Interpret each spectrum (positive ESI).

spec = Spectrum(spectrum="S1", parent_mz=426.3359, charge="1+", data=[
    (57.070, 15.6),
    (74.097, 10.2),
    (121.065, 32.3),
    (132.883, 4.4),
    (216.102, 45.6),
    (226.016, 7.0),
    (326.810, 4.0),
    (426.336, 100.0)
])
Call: The ion is C28H44NO2+. A better scan would help confirm this. Confidence 0.96. RT 6.2 min.
Annotated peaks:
- 426.336 C28H44NO2+ precursor
- 216.102 C13H14NO2+
- 121.065 C8H9O+
- 74.097 C4H12N+
- 57.070 C4H9+

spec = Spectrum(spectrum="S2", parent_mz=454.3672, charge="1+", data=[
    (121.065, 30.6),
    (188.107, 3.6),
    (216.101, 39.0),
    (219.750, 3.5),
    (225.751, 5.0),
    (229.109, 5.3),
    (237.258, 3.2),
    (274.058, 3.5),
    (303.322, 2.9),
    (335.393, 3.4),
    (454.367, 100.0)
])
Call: Tentative formulas, best first: C30H48NO2+ (65% of fragment height). The first would be C30H47NO2 as [M+H]+. Under C30H48NO2+: assigned ions: 237.258 C17H33+, 216.101 C13H14NO2+, 188.107 C12H14NO+, 121.065 C8H9O+. RT 6.4 min.

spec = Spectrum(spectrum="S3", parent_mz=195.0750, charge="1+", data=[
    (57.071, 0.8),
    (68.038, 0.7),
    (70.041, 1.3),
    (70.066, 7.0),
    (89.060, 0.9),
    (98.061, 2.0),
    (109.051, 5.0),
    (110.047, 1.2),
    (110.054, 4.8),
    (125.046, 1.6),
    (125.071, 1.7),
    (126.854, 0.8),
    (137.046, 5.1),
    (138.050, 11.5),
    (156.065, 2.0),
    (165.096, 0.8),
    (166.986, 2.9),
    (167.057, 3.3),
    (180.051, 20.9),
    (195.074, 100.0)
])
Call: Low-mass fragments fit 167.057 C6H7N4O2+, 137.046 C5H5N4O+, 125.071 C6H9N2O+, 98.061 C5H8NO+. RT 0.3 min.

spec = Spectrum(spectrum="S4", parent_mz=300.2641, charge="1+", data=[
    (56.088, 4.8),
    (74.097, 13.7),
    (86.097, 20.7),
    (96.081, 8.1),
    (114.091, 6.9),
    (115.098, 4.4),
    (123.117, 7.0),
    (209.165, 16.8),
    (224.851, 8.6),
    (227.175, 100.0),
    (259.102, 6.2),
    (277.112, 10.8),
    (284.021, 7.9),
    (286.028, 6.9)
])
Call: Tentative composition C16H34N3O2+. Confidence 0.67. RT 0.6 min.
Annotated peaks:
- 227.175 C12H23N2O2+ loss of C4H11N
- 123.117 C9H15+
- 114.091 C6H12NO+
- 96.081 C6H10N+
- 86.097 C5H12N+
- 74.097 C4H12N+

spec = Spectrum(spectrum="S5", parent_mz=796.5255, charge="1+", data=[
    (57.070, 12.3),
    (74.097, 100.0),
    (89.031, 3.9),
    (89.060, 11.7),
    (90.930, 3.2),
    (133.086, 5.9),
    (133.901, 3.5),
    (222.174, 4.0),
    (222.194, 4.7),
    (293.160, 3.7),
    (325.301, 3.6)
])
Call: Low-mass fragments fit 133.086 C6H13O3+, 89.060 C4H9O2+, 74.097 C4H12N+. RT 2.5 min.

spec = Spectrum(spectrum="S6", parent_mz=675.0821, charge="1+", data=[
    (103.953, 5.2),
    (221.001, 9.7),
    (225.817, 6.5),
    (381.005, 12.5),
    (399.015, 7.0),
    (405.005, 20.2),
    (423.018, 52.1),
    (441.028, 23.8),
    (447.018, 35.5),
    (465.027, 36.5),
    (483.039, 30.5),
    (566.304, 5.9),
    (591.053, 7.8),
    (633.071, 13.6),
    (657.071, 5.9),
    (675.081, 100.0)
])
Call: Neutral losses: H2O to 657.071, C2H2O to 633.071. RT 4.0 min.

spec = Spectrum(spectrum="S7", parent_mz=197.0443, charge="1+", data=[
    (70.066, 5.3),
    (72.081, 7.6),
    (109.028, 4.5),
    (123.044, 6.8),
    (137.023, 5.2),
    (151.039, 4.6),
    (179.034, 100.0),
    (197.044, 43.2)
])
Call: Ion C9H9O5+, likely [M+H]+ of C9H8O5; structure open. Confidence 0.80. RT 3.6 min.
Annotated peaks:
- 197.044 C9H9O5+ precursor
- 179.034 C9H7O4+ loss of H2O
- 151.039 C8H7O3+ loss of CH2O2
- 137.023 C7H5O3+ loss of C2H4O2
- 123.044 C7H7O2+ loss of C2H2O3
- 109.028 C6H5O2+ loss of C3H4O3

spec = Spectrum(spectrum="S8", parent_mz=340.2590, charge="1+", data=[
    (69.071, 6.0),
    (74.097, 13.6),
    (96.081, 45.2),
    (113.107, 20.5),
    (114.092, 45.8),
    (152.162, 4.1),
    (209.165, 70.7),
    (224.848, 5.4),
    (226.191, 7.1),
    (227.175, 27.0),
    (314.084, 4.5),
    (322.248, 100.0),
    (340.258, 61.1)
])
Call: The ion is C18H34N3O3+. Confidence 0.99. RT 1.6 min.
Annotated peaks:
- 340.258 C18H34N3O3+ precursor
- 227.175 C12H23N2O2+
- 226.191 C12H24N3O+
- 209.165 C12H21N2O+
- 114.092 C6H12NO+
- 113.107 C6H13N2+
- 96.081 C6H10N+
- 74.097 C4H12N+
- 69.071 C5H9+

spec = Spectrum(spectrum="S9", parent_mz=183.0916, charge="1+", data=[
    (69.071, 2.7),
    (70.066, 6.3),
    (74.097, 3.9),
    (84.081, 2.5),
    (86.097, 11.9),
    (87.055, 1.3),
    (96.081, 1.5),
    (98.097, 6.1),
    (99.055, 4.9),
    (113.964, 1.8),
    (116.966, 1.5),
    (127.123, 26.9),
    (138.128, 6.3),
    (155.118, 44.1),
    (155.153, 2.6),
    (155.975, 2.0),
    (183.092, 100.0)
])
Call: Tentative composition C12H11N2+. The call may need more than this one scan. RT 1.5 min.

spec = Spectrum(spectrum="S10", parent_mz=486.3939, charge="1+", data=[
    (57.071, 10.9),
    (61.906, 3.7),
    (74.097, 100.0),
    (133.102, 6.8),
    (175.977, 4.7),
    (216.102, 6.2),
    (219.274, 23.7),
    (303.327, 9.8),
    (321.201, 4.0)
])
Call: Tentative composition C31H52NO3+. Confidence 0.84. RT 6.2 min.
Annotated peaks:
- 216.102 C13H14NO2+
- 133.102 C10H13+
- 74.097 C4H12N+
- 57.071 C4H9+

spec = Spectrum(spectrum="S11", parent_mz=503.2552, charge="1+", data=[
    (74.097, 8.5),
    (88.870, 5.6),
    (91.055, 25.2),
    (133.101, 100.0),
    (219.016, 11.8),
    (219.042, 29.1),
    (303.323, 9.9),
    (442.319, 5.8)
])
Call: Low-mass fragments fit 133.101 C10H13+, 91.055 C7H7+, 74.097 C4H12N+. RT 6.0 min.

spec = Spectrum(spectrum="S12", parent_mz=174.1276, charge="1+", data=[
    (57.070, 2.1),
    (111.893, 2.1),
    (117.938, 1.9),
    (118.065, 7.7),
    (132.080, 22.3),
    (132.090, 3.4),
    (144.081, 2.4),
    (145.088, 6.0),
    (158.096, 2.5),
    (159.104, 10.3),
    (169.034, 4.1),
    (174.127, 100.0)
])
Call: Likely 2,2,4-Trimethyl-1,2-dihydroquinoline, CC1=CC(C)(C)Nc2ccccc21 or a close isomer (C12H15N, [M+H]+). Class: Quinolines and derivatives. Confidence 0.71. RT 6.0 min.
Chance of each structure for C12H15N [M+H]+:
- 42% 2,2,4-Trimethyl-1,2-dihydroquinoline, CC1=CC(C)(C)Nc2ccccc21
- 58% other
Annotated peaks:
- 174.127 C12H16N+ precursor
- 159.104 C11H13N+•
- 158.096 C11H12N+ loss of CH4
- 145.088 C10H11N+•
- 144.081 C10H10N+ loss of C2H6
- 132.080 C9H10N+ loss of C3H6
- 118.065 C8H8N+ loss of C4H8
- 57.070 C4H9+

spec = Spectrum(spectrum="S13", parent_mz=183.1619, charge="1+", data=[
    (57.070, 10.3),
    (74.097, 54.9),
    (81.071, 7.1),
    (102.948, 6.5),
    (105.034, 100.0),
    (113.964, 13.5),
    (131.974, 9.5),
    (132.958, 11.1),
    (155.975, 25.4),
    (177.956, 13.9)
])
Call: Low-mass fragments fit 74.097 C4H12N+. RT 4.7 min.

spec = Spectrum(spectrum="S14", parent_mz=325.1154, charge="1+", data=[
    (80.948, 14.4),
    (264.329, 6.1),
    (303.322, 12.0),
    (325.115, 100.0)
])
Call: The ion is C16H18N2NaO4+. Another ion of the same compound would help confirm this. RT 2.0 min.

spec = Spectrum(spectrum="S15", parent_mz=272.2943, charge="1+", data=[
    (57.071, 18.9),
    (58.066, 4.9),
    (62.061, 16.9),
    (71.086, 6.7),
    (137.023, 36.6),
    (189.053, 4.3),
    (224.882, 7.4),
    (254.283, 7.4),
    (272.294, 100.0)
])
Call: Tentative composition C17H38NO+. RT 4.6 min.

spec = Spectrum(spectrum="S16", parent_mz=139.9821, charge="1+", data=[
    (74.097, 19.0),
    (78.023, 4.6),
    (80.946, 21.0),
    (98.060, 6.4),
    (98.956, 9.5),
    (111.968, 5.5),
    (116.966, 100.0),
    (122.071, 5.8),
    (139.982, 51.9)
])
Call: Reads as inorganic or metal-containing ion. Confidence 0.80. RT 0.7 min.

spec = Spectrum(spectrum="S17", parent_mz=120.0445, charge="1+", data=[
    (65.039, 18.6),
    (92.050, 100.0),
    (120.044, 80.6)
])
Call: Likely 2-Aminobenzoic acid, Nc1ccccc1C(=O)O or a close isomer (C7H7NO2, [M+H-H2O]+). Confidence 0.74. RT 2.2 min.
Chance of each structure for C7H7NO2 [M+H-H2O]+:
- 47% 2-Aminobenzoic acid, Nc1ccccc1C(=O)O
- 53% other
Annotated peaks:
- 120.044 C7H6NO+ precursor
- 92.050 C6H6N+ loss of CO
- 65.039 C5H5+ loss of C2HNO

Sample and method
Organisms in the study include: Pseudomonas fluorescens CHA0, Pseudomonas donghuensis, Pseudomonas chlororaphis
Instrument: Q Exactive HF
Preparation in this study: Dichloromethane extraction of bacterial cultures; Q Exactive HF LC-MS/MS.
Run details: extract: dichloromethane
Dataset: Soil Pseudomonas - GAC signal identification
